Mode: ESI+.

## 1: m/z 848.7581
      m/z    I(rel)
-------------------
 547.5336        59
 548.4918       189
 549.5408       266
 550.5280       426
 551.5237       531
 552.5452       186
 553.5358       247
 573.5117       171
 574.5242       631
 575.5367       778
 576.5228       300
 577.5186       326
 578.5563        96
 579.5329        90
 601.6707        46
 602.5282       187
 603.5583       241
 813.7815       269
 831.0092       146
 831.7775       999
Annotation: Ion formula probably C53H100NO6+. The selected precursor is its M+2 isotope peak. Elutes at 27.2 min.

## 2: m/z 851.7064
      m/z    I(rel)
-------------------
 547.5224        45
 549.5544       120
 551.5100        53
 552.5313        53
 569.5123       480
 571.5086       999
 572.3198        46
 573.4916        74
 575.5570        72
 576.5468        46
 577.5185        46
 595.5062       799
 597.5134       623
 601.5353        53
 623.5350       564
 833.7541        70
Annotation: Ion C53H96NaO6+, likely [M+Na]+ of C53H96O6; structure open. Class: Glycerolipids. A better scan would help confirm this. (p = 0.87). Elutes at 27.1 min.
Fragment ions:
  569.5123 = C35H69O5+
  571.5086 = C38H67O3+
  575.5570 = C42H71+
  623.5350 = C40H72NaO3+

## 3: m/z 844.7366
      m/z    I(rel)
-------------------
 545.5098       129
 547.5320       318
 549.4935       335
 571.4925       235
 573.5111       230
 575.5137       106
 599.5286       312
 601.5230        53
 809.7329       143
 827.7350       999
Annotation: Ion formula C53H98NO6+; adduct and structure open. Class: Glycerolipids. A better scan would help confirm this. (p = 0.97). Elutes at 26.7 min.
Fragment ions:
  571.4925 = C34H67O6+
  599.5286 = C39H69NO3+•
  827.7350 = C53H97NO5+•

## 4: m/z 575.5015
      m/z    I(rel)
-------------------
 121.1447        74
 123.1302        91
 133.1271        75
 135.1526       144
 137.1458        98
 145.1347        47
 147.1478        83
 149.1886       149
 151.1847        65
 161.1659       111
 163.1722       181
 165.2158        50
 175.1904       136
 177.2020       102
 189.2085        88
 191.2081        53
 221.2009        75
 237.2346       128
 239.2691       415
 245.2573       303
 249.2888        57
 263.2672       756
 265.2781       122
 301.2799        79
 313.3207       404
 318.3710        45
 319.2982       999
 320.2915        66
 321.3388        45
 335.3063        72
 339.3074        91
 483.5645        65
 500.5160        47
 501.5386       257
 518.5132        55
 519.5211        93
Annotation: Ion formula probably C37H67O4+. Elutes at 27.1 min.

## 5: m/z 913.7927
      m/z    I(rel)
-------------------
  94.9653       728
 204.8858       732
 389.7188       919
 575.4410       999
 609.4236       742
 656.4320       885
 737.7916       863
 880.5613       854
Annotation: Ion formula probably C57H105N2O6+. This ion alone may not settle the call. Elutes at 27.1 min.

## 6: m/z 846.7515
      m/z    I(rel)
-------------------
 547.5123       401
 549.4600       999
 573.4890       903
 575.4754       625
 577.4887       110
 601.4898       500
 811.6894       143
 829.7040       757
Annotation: Ion formula C53H100NO6+; adduct and structure open. A better scan would help confirm this. Much of the strong signal is not assigned to this ion. Elutes at 27.1 min.

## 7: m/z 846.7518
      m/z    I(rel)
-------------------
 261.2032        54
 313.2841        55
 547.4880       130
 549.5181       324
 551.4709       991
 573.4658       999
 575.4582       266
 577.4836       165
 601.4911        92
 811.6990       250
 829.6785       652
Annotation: Ion formula C53H100NO6+; adduct and structure open. A better scan would help confirm this. Much of the strong signal is not assigned to this ion. Elutes at 27.3 min.

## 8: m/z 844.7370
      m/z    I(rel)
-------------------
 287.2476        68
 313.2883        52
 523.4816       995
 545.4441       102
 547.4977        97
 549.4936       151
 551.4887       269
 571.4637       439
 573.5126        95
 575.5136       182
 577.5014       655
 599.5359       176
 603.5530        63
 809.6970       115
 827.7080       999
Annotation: Ion formula probably C53H98NO6+. Elutes at 26.9 min.

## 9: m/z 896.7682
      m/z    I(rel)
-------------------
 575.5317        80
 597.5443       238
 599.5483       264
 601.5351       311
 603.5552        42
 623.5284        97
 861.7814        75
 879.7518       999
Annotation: Ion formula C57H102NO6+; adduct and structure open. A better scan would help confirm this. Elutes at 26.9 min.

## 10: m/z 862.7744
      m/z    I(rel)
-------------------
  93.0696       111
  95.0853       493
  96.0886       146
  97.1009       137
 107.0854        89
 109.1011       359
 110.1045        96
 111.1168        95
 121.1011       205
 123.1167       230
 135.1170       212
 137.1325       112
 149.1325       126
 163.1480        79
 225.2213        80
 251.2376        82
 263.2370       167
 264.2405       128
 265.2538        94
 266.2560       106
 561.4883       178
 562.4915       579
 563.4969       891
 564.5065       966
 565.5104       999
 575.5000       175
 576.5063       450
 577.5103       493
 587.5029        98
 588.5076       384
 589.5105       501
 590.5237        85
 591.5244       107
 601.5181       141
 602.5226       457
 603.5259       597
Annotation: Ion formula probably C54H102NO6+. The selected precursor is its M+2 isotope peak. Elutes at 27.3 min.

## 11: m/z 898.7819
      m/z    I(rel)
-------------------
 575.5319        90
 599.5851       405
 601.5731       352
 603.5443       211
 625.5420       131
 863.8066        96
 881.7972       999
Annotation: Ion formula C57H104NO6+; adduct and structure open. A better scan would help confirm this. Elutes at 27.3 min.

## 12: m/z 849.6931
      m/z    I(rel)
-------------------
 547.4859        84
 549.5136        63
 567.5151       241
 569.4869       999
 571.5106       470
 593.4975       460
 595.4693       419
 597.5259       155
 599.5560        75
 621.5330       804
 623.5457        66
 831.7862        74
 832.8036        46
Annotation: Ion formula C53H94NaO6+; adduct and structure open. A better scan would help confirm this. Elutes at 26.7 min.

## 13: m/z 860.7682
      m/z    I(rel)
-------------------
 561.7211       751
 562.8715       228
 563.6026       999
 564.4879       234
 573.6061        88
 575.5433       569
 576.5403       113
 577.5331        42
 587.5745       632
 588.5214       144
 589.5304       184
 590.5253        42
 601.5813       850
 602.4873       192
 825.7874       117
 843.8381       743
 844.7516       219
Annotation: Ion formula probably C54H102NO6+. Elutes at 27.3 min.

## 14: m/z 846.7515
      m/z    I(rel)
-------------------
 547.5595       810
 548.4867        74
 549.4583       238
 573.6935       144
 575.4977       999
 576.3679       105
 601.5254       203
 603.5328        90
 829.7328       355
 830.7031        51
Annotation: Ion formula probably C53H100NO6+. A better scan would help confirm this. Elutes at 27.0 min.

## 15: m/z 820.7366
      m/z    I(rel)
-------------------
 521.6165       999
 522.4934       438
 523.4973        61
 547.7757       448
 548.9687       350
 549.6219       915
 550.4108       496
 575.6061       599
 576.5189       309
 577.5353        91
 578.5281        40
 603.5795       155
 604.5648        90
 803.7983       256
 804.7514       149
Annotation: Ion formula probably C51H98NO6+. Much of the strong signal is not assigned to this ion. Elutes at 27.0 min.

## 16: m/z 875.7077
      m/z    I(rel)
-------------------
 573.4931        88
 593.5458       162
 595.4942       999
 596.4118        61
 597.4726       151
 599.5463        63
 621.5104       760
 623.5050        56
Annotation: Ion formula probably C55H96NaO6+. Elutes at 26.7 min.
Fragment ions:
  593.5458 = C36H74NaO4+
  595.4942 = C36H67O6+
  621.5104 = C38H69O6+
  623.5050 = C41H67O4+

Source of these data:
Source: Homo sapiens
Preparation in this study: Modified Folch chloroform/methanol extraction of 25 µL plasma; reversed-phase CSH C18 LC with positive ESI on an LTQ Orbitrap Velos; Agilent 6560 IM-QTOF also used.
Extract: modified Folch chloroform/methanol
Method: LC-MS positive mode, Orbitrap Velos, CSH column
Material: plasma
Data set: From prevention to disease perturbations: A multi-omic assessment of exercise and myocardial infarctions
